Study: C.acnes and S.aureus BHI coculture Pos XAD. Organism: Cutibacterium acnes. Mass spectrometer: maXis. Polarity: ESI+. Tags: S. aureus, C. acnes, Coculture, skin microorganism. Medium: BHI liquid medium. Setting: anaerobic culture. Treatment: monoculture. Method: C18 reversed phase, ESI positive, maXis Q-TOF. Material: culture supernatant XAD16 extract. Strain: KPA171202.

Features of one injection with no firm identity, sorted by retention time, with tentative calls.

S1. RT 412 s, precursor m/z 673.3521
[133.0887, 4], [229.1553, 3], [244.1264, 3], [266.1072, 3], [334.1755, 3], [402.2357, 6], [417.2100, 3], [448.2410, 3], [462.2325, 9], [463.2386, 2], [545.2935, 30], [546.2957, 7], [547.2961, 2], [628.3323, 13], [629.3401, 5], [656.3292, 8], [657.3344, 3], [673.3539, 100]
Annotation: Likely formula C31H50N6O9 ([M+Na]+, ion C31H50N6NaO9+). Confidence 0.77.
Peak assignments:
m/z 673.3539 C31H50N6NaO9+ (precursor)
m/z 656.3292 C31H47N5NaO9+
m/z 629.3401 C30H48N5NaO8+•
m/z 628.3323 C30H47N5NaO8+
m/z 462.2325 C20H33N5NaO6+
m/z 266.1072 C5H17N5NaO6+
m/z 229.1553 C11H21N2O3+

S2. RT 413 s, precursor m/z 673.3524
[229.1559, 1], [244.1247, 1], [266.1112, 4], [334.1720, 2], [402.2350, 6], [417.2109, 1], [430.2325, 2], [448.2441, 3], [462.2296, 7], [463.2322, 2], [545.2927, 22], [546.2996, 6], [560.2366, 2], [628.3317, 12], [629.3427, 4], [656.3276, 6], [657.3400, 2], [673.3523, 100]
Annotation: Likely formula C31H50N6O9 ([M+Na]+, ion C31H50N6NaO9+). Confidence 0.76.
Peak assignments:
m/z 673.3523 C31H50N6NaO9+ (precursor)
m/z 656.3276 C31H47N5NaO9+
m/z 629.3427 C30H48N5NaO8+•
m/z 628.3317 C30H47N5NaO8+
m/z 560.2366 C24H35N5NaO9+
m/z 244.1247 C5H18N5O6+

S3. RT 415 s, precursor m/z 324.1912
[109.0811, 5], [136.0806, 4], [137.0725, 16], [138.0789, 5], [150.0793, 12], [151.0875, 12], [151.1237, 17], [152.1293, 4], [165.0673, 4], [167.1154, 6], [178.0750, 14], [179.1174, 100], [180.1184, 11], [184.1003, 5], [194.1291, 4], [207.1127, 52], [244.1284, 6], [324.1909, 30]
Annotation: Likely formula C16H25N3O4 ([M+H]+, ion C16H26N3O4+). Likely class: Carboxylic acids and derivatives. Confidence 0.95.
Peak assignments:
m/z 324.1909 C16H26N3O4+ (precursor)
m/z 207.1127 C11H15N2O2+
m/z 194.1291 C10H16N3O+
m/z 178.0750 C9H10N2O2+•
m/z 165.0673 C8H9N2O2+
m/z 151.1237 C9H15N2+
m/z 151.0875 C8H11N2O+
m/z 150.0793 C8H10N2O+•
m/z 137.0725 C7H9N2O+

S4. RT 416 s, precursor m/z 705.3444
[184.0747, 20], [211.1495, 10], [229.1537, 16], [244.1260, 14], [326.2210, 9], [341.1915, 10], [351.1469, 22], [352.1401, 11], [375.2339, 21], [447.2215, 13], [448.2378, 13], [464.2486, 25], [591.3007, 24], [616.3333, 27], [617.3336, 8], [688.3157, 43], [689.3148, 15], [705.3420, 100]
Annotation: No annotation.

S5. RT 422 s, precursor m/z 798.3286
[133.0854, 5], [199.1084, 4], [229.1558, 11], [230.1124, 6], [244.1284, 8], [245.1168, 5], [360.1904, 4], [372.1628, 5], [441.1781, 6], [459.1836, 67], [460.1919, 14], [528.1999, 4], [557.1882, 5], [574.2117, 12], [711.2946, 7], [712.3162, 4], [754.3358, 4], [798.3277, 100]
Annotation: Likely formula C35H49N7O13 ([M+Na]+, ion C35H49N7NaO13+). This ion alone may not settle the call. Confidence 0.85.
Peak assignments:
m/z 798.3277 C35H49N7NaO13+ (precursor)
m/z 199.1084 C9H15N2O3+

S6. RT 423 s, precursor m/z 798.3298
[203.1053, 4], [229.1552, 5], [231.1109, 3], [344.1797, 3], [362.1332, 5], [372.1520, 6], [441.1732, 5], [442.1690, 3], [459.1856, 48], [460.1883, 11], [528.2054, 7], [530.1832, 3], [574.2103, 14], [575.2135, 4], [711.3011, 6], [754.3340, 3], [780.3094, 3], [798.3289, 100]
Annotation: Likely formula C35H49N7O13 ([M+Na]+, ion C35H49N7NaO13+). This ion alone may not settle the call. Confidence 0.86.
Peak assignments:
m/z 798.3289 C35H49N7NaO13+ (precursor)
m/z 229.1552 C11H21N2O3+

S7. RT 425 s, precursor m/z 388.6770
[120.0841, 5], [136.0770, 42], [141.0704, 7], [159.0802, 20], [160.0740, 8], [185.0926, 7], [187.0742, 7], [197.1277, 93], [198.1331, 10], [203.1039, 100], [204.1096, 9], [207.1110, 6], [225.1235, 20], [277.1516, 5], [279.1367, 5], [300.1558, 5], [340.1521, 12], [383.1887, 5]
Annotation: Small ions: 141.0704 C11H9+, 136.0770 C8H10NO+.

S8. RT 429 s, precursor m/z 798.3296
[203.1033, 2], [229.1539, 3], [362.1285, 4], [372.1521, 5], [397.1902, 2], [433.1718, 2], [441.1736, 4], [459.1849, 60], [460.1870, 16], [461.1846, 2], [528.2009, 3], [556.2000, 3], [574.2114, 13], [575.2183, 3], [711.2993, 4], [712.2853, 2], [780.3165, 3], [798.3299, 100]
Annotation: Likely formula C35H49N7O13 ([M+Na]+, ion C35H49N7NaO13+). This ion alone may not settle the call. Confidence 0.76.
Peak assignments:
m/z 798.3299 C35H49N7NaO13+ (precursor)
m/z 780.3165 C35H47N7NaO12+
m/z 229.1539 C9H22N2NaO3+

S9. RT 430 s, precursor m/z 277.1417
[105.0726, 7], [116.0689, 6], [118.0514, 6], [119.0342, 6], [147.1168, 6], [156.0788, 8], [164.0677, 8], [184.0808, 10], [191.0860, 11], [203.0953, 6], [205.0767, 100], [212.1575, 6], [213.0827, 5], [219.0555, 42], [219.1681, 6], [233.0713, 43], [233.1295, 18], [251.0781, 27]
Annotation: Best ion formula, uncertain: C14H22NaO4+. This ion alone may not settle the call. Some main peaks are unassigned, so the spectrum may be mixed.

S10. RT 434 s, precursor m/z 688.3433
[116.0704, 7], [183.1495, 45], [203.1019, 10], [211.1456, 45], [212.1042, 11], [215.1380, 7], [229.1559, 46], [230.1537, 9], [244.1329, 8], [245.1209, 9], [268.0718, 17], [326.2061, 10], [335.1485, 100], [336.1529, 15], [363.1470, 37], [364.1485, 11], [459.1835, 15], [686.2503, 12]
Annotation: Small ions: 116.0704 C5H10NO2+.

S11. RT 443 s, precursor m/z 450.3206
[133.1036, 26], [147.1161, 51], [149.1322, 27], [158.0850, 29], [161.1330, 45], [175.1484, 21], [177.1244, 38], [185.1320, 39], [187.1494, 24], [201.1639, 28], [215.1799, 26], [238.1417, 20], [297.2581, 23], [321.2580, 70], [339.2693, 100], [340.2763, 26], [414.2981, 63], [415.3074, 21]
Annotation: [M+H]+ of C26H43NO5: glycodeoxycholic acid, CC(CCC(=O)NCC(=O)O)C1CCC2C3CCC4CC(O)CCC4(C)C3CC(O)C12C, or an isomer much like it.

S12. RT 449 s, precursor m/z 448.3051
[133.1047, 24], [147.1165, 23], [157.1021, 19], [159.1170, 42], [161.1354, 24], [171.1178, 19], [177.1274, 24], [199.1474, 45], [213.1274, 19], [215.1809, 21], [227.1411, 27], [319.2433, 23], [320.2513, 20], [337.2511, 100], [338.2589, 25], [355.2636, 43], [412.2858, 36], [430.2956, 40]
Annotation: Likely formula C26H41NO5 ([M+H]+, ion C26H42NO5+). Confidence 0.82.
Peak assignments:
m/z 430.2956 C26H40NO4+
m/z 412.2858 C26H38NO3+
m/z 355.2636 C24H35O2+
m/z 320.2513 C24H32+•
m/z 319.2433 C24H31+
m/z 215.1809 C16H23+
m/z 213.1274 C15H17O+
m/z 177.1274 C12H17O+
m/z 171.1178 C13H15+
m/z 159.1170 C12H15+
m/z 157.1021 C12H13+
m/z 147.1165 C11H15+

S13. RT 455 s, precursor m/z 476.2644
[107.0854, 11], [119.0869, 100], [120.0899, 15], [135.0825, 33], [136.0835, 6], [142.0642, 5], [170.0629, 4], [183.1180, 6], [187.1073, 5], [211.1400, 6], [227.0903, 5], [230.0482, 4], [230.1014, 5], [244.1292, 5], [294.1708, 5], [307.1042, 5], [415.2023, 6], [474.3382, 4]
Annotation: Best ion formula, uncertain: C26H38NO7+. A better scan would help confirm this. Confidence 0.83.
Peak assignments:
m/z 294.1708 C16H24NO4+
m/z 183.1180 C14H15+
m/z 119.0869 C9H11+
m/z 107.0854 C8H11+

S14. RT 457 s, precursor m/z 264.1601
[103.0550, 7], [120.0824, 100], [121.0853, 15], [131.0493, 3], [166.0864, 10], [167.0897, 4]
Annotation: Composition C15H22NO3+; not identified further. A better scan would help confirm this. Some main peaks are unassigned, so the spectrum may be mixed.

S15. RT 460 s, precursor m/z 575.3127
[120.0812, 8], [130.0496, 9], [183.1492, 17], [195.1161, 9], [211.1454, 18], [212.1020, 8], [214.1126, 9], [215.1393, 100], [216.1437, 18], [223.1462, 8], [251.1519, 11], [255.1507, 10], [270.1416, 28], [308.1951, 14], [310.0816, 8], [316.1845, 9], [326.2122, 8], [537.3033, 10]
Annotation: Small ions: 130.0496 C5H8NO3+, 120.0812 C8H10N+.

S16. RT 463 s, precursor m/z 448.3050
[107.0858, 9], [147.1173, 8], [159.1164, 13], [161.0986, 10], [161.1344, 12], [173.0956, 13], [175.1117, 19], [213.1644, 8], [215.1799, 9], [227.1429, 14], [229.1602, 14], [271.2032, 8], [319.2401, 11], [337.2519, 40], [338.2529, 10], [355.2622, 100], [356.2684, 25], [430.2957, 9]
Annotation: Best ion formula, uncertain: C26H42NO5+. This ion alone may not settle the call.

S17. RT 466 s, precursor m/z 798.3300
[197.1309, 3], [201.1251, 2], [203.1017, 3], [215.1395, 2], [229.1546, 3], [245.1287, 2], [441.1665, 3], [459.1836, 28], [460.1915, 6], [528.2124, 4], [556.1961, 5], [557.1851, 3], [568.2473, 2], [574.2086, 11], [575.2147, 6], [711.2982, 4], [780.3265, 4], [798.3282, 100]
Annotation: Likely formula C35H49N7O13 ([M+Na]+, ion C35H49N7NaO13+). Likely class: Polypeptides. This ion alone may not settle the call. Confidence 0.86.
Peak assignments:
m/z 798.3282 C35H49N7NaO13+ (precursor)
m/z 245.1287 C14H17N2O2+
m/z 215.1395 C10H19N2O3+

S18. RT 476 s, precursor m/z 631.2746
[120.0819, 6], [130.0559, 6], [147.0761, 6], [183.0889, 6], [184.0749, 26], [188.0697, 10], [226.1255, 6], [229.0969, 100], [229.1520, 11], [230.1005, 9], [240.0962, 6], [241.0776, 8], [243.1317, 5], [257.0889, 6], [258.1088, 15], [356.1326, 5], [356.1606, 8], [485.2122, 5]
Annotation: Small ions: 147.0761 C5H11N2O3+, 120.0819 C8H10N+.

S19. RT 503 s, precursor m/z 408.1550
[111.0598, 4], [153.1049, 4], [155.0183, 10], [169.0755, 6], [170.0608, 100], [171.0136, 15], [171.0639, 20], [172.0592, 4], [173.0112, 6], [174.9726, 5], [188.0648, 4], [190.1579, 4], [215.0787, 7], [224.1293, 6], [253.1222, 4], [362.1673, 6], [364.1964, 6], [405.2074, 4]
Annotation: Likely formula C22H21N3O5 ([M+H]+, ion C22H22N3O5+). A better scan would help confirm this. Confidence 0.74.
Peak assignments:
m/z 170.0608 C11H8NO+

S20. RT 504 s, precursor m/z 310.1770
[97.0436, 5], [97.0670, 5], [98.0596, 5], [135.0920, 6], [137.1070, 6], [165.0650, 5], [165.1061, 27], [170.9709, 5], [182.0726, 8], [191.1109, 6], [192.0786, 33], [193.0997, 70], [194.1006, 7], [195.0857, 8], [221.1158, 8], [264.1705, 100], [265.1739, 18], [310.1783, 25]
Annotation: Likely formula C15H23N3O4 ([M+H]+, ion C15H24N3O4+). A better scan would help confirm this. Confidence 0.84.
Peak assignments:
m/z 310.1783 C15H24N3O4+ (precursor)
m/z 264.1705 C14H22N3O2+
m/z 137.1070 C8H13N2+
m/z 135.0920 C8H11N2+
m/z 98.0596 C5H8NO+

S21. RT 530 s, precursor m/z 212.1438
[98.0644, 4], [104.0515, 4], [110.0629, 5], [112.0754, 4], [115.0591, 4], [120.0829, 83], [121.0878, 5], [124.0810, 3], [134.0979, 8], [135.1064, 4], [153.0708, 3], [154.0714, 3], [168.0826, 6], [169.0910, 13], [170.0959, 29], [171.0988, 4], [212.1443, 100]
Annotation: Composition C15H18N+; not identified further. A better scan would help confirm this.

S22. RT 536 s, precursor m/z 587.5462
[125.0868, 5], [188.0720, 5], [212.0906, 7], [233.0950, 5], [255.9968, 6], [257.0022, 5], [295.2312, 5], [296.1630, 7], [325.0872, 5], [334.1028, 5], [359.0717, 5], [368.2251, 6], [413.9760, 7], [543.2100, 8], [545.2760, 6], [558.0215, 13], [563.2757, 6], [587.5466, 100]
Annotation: Best ion formula, uncertain: C36H72N2NaO2+. This ion alone may not settle the call.

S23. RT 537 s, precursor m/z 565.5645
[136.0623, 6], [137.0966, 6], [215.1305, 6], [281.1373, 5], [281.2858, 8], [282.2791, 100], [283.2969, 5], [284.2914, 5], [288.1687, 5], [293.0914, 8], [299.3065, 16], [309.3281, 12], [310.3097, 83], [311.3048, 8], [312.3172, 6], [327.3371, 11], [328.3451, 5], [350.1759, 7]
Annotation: [M+H]+ of C36H72N2O2; a weak lead is N-[2-(hexadecanoylamino)ethyl]octadecanamide, CCCCCCCCCCCCCCCCCC(=O)NCCNC(=O)CCCCCCCCCCCCCCC or something close to it. A better scan would help confirm this. Confidence 0.69.
Candidates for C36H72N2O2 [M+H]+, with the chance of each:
N-[2-(hexadecanoylamino)ethyl]octadecanamide, CCCCCCCCCCCCCCCCCC(=O)NCCNC(=O)CCCCCCCCCCCCCCC, p=0.69
something else, p=0.31
Peak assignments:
m/z 327.3371 C20H43N2O+
m/z 310.3097 C20H40NO+
m/z 309.3281 C20H41N2+
m/z 299.3065 C18H39N2O+
m/z 282.2791 C18H36NO+
m/z 281.2858 C19H37O+
m/z 137.0966 C9H13O+

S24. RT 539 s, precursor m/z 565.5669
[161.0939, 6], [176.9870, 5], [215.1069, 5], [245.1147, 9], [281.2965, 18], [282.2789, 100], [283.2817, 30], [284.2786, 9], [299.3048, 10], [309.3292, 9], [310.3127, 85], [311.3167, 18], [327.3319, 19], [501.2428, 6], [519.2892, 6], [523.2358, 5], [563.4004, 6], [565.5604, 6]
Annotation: Best ion formula, uncertain: C36H73N2O2+. Confidence 0.58.
Candidates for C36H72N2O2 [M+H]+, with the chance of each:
N-[2-(hexadecanoylamino)ethyl]octadecanamide, CCCCCCCCCCCCCCCCCC(=O)NCCNC(=O)CCCCCCCCCCCCCCC, p=0.21
N-[4-(hexadecanoylamino)butyl]hexadecanamide, CCCCCCCCCCCCCCCC(=O)NCCCCNC(=O)CCCCCCCCCCCCCCC, p=0.08
something else, p=0.71
Peak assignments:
m/z 310.3127 C20H40NO+
m/z 309.3292 C20H41N2+
m/z 282.2789 C18H36NO+
m/z 281.2965 C18H37N2+

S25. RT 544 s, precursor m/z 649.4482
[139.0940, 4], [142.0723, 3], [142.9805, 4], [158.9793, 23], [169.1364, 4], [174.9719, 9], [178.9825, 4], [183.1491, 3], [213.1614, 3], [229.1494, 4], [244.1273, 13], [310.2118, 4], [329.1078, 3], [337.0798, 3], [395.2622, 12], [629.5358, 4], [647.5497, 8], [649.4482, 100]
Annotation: Composition C32H66NaO11+; not identified further. This ion alone may not settle the call.
